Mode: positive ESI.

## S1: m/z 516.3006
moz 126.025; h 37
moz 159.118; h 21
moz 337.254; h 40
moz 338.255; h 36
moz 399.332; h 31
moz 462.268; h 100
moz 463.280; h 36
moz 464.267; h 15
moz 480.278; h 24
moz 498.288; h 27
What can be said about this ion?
Ion formula probably C26H46NO7S+. A better scan would help confirm this. Elutes at 360 s.

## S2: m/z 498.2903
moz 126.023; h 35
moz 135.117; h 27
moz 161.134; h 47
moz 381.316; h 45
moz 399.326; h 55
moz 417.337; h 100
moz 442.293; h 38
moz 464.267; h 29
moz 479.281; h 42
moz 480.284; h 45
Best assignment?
Unknown. Elutes at 357 s.

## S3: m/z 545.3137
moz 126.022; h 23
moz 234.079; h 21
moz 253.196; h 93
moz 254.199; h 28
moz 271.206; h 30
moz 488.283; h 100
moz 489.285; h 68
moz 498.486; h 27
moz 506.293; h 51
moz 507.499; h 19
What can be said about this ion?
Ion formula probably C28H49O8S+. A better scan would help confirm this. (p = 0.86). Elutes at 367 s.
Peaks:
- m/z 253.196 C19H25+
- m/z 271.206 C19H27O+
- m/z 488.283 C25H44O7S+•

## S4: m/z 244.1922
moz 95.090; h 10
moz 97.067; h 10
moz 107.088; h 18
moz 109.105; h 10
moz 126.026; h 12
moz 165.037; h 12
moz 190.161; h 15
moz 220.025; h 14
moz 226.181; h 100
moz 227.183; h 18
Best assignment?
Neutral losses: 3 H2O to 190.161. Elutes at 355 s.

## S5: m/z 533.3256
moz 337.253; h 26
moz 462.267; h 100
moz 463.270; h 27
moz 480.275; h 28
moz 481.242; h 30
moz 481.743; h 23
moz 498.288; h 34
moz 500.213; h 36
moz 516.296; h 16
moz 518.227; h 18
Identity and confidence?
The ion is C26H49N2O7S+. A better scan would help confirm this. Elutes at 335 s.

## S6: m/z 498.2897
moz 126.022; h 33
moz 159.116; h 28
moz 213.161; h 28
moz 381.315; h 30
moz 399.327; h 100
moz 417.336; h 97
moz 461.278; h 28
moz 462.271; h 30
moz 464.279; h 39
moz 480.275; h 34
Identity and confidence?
Ion formula probably C26H44NO6S+. A better scan would help confirm this. Elutes at 356 s.

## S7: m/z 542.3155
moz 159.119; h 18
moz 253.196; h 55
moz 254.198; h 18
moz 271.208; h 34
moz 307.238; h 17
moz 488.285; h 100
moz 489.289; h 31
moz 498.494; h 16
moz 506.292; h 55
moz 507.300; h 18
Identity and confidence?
Likely formula C28H47NO7S ([M+H]+, ion C28H48NO7S+). Elutes at 367 s.

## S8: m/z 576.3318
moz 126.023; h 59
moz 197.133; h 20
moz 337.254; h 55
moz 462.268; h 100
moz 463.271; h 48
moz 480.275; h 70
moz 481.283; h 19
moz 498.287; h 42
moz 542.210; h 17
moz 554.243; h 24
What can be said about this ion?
Neutral losses: C6H6 to 498.287. Elutes at 341 s.

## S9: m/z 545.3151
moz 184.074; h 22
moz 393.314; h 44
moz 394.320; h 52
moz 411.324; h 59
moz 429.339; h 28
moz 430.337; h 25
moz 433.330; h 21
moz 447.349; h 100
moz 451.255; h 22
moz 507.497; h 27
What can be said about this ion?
Ion formula probably C28H49O8S+. A better scan would help confirm this. Elutes at 361 s.

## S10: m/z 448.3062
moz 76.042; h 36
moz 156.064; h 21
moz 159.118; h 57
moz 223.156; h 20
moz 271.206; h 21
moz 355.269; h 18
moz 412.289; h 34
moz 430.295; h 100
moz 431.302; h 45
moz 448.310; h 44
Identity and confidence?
Ion formula probably C26H42NO5+. Elutes at 343 s.

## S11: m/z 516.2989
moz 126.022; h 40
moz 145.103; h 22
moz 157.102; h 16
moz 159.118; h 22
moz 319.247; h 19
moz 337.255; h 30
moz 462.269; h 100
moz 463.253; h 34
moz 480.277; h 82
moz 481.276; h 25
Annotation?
Likely formula C26H45NO7S ([M+H]+, ion C26H46NO7S+). Likely class: Steroids and steroid derivatives. (p = 0.78). Elutes at 368 s.
Peaks:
- m/z 126.022 C2H8NO3S+
- m/z 157.102 C12H13+
- m/z 159.118 C12H15+
- m/z 319.247 C21H35S+ (loss of C5H11NO7)
- m/z 462.269 C26H40NO4S+ (loss of 3 H2O)
- m/z 463.253 C26H39O5S+ (loss of 2 H2O + NH3)
Structure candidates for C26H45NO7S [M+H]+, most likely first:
- taurohyocholic acid, CC(CCC(=O)NCCS(=O)(=O)O)C1CCC2C3C(O)C(O)C4CC(O)CCC4(C)C3CCC12C (16%)
- CC(CCC(=O)NCCS(=O)(=O)O)C1CCC2C3(O)CCC4CC(O)CCC4(C)C3CC(O)C12C (6%)
- CC(CCC(=O)NCCS(=O)(=O)O)C1CCC2C3CC(O)C4CC(O)CCC4(C)C3CC(O)C12C (3%)
- none of these (75%)

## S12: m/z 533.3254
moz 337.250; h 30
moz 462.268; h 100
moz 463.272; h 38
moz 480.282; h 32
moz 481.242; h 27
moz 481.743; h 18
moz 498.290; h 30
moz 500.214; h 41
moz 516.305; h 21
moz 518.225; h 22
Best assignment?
The ion is C26H49N2O7S+. A better scan would help confirm this. Elutes at 339 s.

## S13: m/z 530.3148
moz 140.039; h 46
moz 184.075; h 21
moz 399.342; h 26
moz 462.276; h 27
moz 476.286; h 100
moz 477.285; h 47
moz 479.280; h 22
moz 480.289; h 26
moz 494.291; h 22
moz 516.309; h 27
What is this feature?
Likely formula C27H47NO7S ([M+H]+, ion C27H48NO7S+). Elutes at 353 s.

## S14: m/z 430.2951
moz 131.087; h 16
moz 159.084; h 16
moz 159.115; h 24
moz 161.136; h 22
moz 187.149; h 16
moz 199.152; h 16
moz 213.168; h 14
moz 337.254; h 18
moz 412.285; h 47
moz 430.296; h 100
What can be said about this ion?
Ion formula probably C26H40NO4+. Much of the strong signal is not assigned to this ion. Elutes at 343 s.

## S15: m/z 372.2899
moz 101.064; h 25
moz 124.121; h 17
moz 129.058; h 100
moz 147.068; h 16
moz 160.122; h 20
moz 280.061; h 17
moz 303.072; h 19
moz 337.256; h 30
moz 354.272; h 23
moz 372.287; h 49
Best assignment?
Ion formula probably C24H38NO2+. Another ion of the same compound would help confirm this. Much of the strong signal is not assigned to this ion. Elutes at 346 s.

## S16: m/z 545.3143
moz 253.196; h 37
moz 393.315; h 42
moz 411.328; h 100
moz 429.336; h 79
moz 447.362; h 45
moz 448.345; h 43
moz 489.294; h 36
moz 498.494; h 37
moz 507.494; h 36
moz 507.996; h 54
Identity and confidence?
Ion formula probably C28H49O8S+. A better scan would help confirm this. Elutes at 366 s.

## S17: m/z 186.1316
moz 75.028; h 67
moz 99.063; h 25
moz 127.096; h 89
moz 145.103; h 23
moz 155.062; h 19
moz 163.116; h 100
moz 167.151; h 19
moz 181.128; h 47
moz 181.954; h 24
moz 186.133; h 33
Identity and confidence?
Not annotated. Elutes at 344 s.

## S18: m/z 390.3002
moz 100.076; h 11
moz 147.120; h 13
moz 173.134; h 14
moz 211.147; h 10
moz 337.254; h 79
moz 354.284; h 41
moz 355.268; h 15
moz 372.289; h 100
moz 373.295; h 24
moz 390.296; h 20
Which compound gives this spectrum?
Likely formula C24H39NO3 ([M+H]+, ion C24H40NO3+). Elutes at 346 s.

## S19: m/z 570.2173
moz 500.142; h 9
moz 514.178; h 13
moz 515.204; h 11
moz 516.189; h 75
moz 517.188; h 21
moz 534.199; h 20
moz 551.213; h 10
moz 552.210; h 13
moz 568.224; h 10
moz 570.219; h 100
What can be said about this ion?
Neutral losses: H2O to 552.210, 2 H2O to 534.199, 3 H2O to 516.189. Elutes at 340 s.

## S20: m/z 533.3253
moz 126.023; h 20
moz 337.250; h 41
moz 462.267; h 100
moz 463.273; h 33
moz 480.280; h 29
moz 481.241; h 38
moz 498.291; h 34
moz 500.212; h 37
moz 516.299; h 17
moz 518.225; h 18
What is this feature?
[M+NH4]+ of C26H45NO7S; probably Taurocholic acid, CC(CCC(=O)NCCS(=O)(=O)O)C1CCC2C3C(O)CC4CC(O)CCC4(C)C3CC(O)C12C or a near isomer. Likely class: Steroids and steroid derivatives. (p = 0.81). Elutes at 338 s.
Peaks:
- m/z 126.023 C2H8NO3S+
- m/z 337.250 C19H33N2O3+ (loss of C7H16O4S)
- m/z 480.280 C26H42NO5S+ (loss of 2 H2O + NH3)
- m/z 498.291 C26H44NO6S+ (loss of H2O + NH3)
Structure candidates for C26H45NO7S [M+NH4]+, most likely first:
- Taurocholic acid, CC(CCC(=O)NCCS(=O)(=O)O)C1CCC2C3C(O)CC4CC(O)CCC4(C)C3CC(O)C12C (42%)
- CC(CCC(=O)NCCS(=O)(=O)O)C1CCC2C3(O)CCC4CC(O)CCC4(C)C3CC(O)C12C (9%)
- CC(CCC(=O)NCCS(=O)(=O)O)C1CCC2C3C(O)CC4CC(O)CCC4(C)C3(O)CCC12C (5%)
- CC1CC(O)CC2CC(O)C3C(CC(O)C4(C)C(C(C)CCC(=O)NCCS(=O)(=O)O)CCC34)C12 (5%)
- CC(CCC(=O)NCCS(=O)(=O)O)C1C(O)CC2C3C(O)CC4CC(O)CCC4(C)C3CCC21C (4%)
- none of these (35%)

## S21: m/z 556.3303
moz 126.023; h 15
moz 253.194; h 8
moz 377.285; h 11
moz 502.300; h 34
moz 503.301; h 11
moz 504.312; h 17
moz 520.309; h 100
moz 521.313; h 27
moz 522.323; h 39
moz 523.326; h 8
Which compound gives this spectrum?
The ion is C29H50NO7S+. Elutes at 362 s.

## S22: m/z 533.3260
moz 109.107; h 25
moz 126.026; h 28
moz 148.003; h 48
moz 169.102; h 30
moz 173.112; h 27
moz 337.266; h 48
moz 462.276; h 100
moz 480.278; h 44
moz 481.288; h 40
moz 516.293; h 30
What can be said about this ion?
Ion formula probably C26H49N2O7S+. A better scan would help confirm this. Elutes at 348 s.

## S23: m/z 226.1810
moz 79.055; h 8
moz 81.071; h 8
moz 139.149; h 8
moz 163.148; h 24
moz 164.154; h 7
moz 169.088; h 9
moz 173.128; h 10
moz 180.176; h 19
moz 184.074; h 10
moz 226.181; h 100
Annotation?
Neutral losses: CH2O2 to 180.176. Low-mass fragments fit 139.149 C10H19+, 81.071 C6H9+, 79.055 C6H7+. Elutes at 354 s.

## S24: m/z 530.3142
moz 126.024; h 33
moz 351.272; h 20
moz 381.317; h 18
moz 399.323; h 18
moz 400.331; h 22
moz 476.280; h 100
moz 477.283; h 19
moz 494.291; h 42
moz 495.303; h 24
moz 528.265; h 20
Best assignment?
Likely formula C27H47NO7S ([M+H]+, ion C27H48NO7S+). Elutes at 363 s.

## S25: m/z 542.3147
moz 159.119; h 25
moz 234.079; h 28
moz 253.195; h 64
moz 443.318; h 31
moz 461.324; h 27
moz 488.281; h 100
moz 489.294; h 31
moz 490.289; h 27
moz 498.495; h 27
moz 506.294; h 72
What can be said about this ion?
Likely formula C28H47NO7S ([M+H]+, ion C28H48NO7S+). Likely class: Steroids and steroid derivatives. (p = 0.76). Elutes at 369 s.
Peaks:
- m/z 253.195 C19H25+
- m/z 443.318 C28H43O4+ (loss of H5NO3S)
- m/z 488.281 C25H44O7S+•
- m/z 506.294 C28H44NO5S+ (loss of 2 H2O)
Structure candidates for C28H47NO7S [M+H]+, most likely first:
- CC(C=CC(C)C1CCC2C3C(O)CC4CC(O)CCC4(C)C3CC(O)C12C)C(=O)NCCS(=O)(=O)O (in silico) (15%)
- none of these (85%)

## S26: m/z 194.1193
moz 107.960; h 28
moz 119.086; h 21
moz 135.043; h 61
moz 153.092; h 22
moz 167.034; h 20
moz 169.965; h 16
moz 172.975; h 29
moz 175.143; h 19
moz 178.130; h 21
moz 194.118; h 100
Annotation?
Reads as inorganic or metal-containing ion. A better scan would help confirm this. (p = 0.77). Elutes at 359 s.

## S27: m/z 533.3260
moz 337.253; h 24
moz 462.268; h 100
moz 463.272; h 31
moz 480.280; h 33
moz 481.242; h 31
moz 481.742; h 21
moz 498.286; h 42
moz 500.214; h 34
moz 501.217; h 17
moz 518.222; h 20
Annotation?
[M+NH4]+ of C26H45NO7S; a weak lead is Taurocholic acid, CC(CCC(=O)NCCS(=O)(=O)O)C1CCC2C3C(O)CC4CC(O)CCC4(C)C3CC(O)C12C or something close to it. A better scan would help confirm this. (p = 0.62). Elutes at 337 s.
Peaks:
- m/z 480.280 C26H42NO5S+ (loss of 2 H2O + NH3)
Structure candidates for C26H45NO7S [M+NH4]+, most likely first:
- CC(CCC(=O)NCCS(=O)(=O)O)C1CCC2C3CC(O)C4CC(O)CCC4(C)C3CC(O)C12C (12%)
- Taurocholic acid, CC(CCC(=O)NCCS(=O)(=O)O)C1CCC2C3C(O)CC4CC(O)CCC4(C)C3CC(O)C12C (11%)
- taurohyocholic acid, CC(CCC(=O)NCCS(=O)(=O)O)C1CCC2C3C(O)C(O)C4CC(O)CCC4(C)C3CCC12C (5%)
- CC1CC(O)CC2CC(O)C3C(CC(O)C4(C)C(C(C)CCC(=O)NCCS(=O)(=O)O)CCC34)C12 (3%)
- none of these (69%)

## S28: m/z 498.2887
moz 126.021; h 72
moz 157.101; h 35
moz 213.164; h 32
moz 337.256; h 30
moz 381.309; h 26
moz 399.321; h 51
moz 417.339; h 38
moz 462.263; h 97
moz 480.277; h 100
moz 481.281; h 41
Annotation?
Ion formula probably C26H44NO6S+. Elutes at 355 s.

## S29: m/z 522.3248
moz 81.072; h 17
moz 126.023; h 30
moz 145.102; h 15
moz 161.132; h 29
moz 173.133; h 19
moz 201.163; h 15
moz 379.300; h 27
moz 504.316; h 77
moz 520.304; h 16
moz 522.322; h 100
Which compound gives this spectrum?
Neutral losses: H2O to 504.316. Low-mass fragments fit 173.133 C13H17+, 145.102 C11H13+. Elutes at 360 s.

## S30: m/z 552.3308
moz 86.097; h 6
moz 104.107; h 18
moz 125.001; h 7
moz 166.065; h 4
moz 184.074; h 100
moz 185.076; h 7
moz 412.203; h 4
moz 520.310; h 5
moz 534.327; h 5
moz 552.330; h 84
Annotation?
Tentatively the lipid LPC 18:2;O2 (C26H50NO9P, [M+H]+). (p = 0.85). Elutes at 370 s.
Peaks:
- m/z 86.097 C5H12N+
- m/z 104.107 C5H14NO+
- m/z 125.001 C2H6O4P+
- m/z 166.065 C12H8N+
- m/z 184.074 C5H15NO4P+
- m/z 552.330 C26H51NO9P+ precursor

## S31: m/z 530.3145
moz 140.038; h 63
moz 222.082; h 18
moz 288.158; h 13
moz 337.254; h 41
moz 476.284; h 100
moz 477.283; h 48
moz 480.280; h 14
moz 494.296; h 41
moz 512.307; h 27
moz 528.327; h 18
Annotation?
Likely formula C27H47NO7S ([M+H]+, ion C27H48NO7S+). Likely class: Steroids and steroid derivatives. (p = 0.82). Elutes at 352 s.
Peaks:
- m/z 140.038 C3H10NO3S+
- m/z 337.254 C24H33O+ (loss of C3H15NO6S)
- m/z 476.284 C27H42NO4S+ (loss of 3 H2O)
- m/z 480.280 C26H42NO5S+ (loss of CH6O2)
- m/z 494.296 C27H44NO5S+ (loss of 2 H2O)
- m/z 512.307 C27H46NO6S+ (loss of H2O)
Structure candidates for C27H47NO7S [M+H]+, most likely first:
- CC(CCC(=O)N(C)CCS(=O)(=O)O)C1CCC2C3C(O)CC4CC(O)CCC4(C)C3CC(O)C12C (23%)
- none of these (77%)

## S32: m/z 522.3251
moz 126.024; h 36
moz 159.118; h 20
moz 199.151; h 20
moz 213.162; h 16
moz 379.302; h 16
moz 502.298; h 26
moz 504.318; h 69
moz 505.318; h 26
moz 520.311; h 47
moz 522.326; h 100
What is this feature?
Ion formula probably C29H48NO5S+. A better scan would help confirm this. Elutes at 360 s.

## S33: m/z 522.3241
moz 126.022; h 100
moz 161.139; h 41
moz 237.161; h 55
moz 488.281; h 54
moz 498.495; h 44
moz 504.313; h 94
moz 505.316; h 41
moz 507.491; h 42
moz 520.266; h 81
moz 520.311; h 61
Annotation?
Ion formula probably C29H48NO5S+. A better scan would help confirm this. Much of the strong signal is not assigned to this ion. Elutes at 367 s.

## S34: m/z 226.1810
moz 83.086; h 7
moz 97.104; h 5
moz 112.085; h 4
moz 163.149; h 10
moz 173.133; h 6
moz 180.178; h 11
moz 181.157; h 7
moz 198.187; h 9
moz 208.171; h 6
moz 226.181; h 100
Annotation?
The ion is C13H24NO2+. (p = 1.00). Elutes at 353 s.
Peaks:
- m/z 83.086 C6H11+ (loss of C7H13NO2)
- m/z 163.149 C12H19+ (loss of CH5NO2)
- m/z 173.133 C13H17+ (loss of 2 H2O + NH3)
- m/z 198.187 C12H24NO+ (loss of CO)
- m/z 208.171 C13H22NO+ (loss of H2O)
- m/z 226.181 C13H24NO2+ precursor
Structure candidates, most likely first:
- 13-amino-13-oxotridecanoic acid, NC(=O)CCCCCCCCCCCC(=O)O as [M+H-H2O]+ (in silico) (10%)
- azacyclotetradecane-2,14-dione, O=C1CCCCCCCCCCCC(=O)N1 as [M+H]+ (7%)
- none of these (83%)

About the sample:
Source: Mus musculus
Acquired on: maXis 4G
Preparation in this study: Plasma extracted with 100% methanol, lyophilized, resuspended in 50:50 methanol:water; undiluted and 10x dilution injected; LC-MS/MS on maXis 4G qTOF.
Material: portal vein blood plasma
Extract: methanol
Setting: germ-free
Dose: undiluted
Title: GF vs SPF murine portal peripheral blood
